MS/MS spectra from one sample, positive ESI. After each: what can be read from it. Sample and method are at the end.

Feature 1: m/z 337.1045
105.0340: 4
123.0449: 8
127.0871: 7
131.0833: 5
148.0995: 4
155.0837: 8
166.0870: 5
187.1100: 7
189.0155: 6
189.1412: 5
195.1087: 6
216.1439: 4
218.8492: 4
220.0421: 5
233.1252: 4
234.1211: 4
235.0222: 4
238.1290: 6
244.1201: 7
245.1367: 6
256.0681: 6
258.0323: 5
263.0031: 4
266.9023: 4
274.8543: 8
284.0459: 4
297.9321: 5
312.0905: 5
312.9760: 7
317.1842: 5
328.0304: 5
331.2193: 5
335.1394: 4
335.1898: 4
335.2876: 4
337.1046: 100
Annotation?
Ion formula C18H18NaO5+; adduct and structure open. This ion alone may not settle the call. Eluted at 0.6 min.

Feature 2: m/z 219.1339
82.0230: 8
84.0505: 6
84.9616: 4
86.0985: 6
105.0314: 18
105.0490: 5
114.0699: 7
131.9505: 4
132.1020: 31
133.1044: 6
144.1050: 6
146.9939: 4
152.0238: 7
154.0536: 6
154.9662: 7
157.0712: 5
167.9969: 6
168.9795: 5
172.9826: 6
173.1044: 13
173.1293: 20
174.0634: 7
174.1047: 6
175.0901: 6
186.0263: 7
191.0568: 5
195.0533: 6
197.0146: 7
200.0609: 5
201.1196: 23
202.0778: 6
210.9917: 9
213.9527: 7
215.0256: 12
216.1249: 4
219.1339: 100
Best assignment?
C9H19N2O4+; most likely C9H18N2O4 as [M+H]+. No structure assigned. Eluted at 0.6 min.

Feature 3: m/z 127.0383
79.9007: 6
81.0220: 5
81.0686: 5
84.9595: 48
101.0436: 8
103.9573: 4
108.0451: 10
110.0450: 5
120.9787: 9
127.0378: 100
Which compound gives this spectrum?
Best ion formula, uncertain: C6H7O3+. A better scan would help confirm this. Eluted at 0.6 min.

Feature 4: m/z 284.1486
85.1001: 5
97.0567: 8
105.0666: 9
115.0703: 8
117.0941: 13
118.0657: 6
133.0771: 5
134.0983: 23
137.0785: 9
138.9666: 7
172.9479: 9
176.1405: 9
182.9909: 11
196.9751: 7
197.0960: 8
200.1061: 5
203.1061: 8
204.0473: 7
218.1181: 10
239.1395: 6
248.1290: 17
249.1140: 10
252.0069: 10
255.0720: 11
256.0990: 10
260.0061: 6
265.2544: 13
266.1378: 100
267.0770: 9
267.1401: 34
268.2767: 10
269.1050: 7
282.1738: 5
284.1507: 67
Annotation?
C14H22NO5+; most likely C14H21NO5 as [M+H]+. No structure assigned. A better scan would help confirm this. Eluted at 0.8 min.
Chance of each structure for C14H21NO5 [M+H]+: 3,4,5,6-tetrahydroxy-2-(2-phenylethylamino)hexanal, O=CC(NCCc1ccccc1)C(O)C(O)C(O)CO: 13% | OCC1OC(O)(CNCCc2ccccc2)C(O)C1O (in silico): 5% | OC1COC(O)(CNCCc2ccccc2)C(O)C1O (in silico): 5% | OCC1(O)OC(CNCCc2ccccc2)C(O)C1O: 3% | not listed: 74%
Peak formulas, by exact mass: 85.1001 = C6H13+ (C8H9NO5 lost) | 118.0657 = C8H8N+ (C6H14O5 lost) | 200.1061 = C13H14NO+ (CH8O4 lost) | 203.1061 = C13H15O2+ (CH7NO3 lost) | 218.1181 = C13H16NO2+ (CH6O3 lost) | 248.1290 = C14H18NO3+ (2 H2O lost) | 249.1140 = C14H17O4+ (H2O + NH3 lost) | 266.1378 = C14H20NO4+ (H2O lost) | 284.1507 = C14H22NO5+ precursor

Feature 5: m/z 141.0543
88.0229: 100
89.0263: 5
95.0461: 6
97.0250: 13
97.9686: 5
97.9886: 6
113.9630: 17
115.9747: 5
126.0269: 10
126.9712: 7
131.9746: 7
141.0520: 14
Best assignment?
Best ion formula, uncertain: C7H9O3+. May be an in-source fragment. Some main peaks are unassigned, so the spectrum may be mixed. Eluted at 0.8 min.

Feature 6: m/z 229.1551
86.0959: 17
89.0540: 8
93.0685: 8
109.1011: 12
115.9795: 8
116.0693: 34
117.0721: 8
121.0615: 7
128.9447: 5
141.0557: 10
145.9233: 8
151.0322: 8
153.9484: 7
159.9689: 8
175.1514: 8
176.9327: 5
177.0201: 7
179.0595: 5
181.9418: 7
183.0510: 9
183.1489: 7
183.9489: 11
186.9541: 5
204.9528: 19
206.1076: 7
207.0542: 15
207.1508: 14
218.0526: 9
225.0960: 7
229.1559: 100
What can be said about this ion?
C11H21N2O3+; most likely C11H20N2O3 as [M+H]+. No structure assigned. Eluted at 0.8 min.

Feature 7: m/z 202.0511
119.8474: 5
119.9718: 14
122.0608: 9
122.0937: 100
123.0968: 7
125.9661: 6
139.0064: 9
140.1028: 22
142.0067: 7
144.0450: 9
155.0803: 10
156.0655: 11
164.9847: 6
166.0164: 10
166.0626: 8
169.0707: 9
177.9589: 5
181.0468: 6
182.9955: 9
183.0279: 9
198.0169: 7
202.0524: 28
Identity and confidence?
[M+Na]+ of C6H13NO3S, probably Cyclamate, O=S(=O)(O)NC1CCCCC1. Eluted at 0.8 min.
Chance of each structure for C6H13NO3S [M+Na]+: Cyclamate, O=S(=O)(O)NC1CCCCC1: 79% | not listed: 21%
Peak formulas, by exact mass: 122.0937 = C6H13NNa+ (SO3 lost) | 144.0450 = C4H11NNaOS+ (C2H2O2 lost) | 202.0524 = C6H13NNaO3S+ precursor

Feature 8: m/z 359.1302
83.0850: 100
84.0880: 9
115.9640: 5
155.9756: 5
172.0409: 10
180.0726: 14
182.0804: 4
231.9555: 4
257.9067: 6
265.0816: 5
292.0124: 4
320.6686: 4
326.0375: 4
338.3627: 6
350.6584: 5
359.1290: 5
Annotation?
[2M+H]+ of C6H13NO3S; best candidate, uncertain: Cyclamate, O=S(=O)(O)NC1CCCCC1. This ion alone may not settle the call. Eluted at 0.9 min.
Peak formulas, by exact mass: 83.0850 = C6H11+ | 180.0726 = C9H12N2S+• | 182.0804 = C9H12NO3+ (C3H15NO3S2 lost) | 359.1290 = C12H27N2O6S2+ precursor

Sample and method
Organism: Homo sapiens
Instrument: impact
Study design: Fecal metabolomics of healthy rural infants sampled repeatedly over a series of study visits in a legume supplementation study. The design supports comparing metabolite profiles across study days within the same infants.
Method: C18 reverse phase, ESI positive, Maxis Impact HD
Clinical group: healthy
Time: day 24
Material: feces
Extract: ethanol-water (9:1)
Data set: Malawi Legume Study
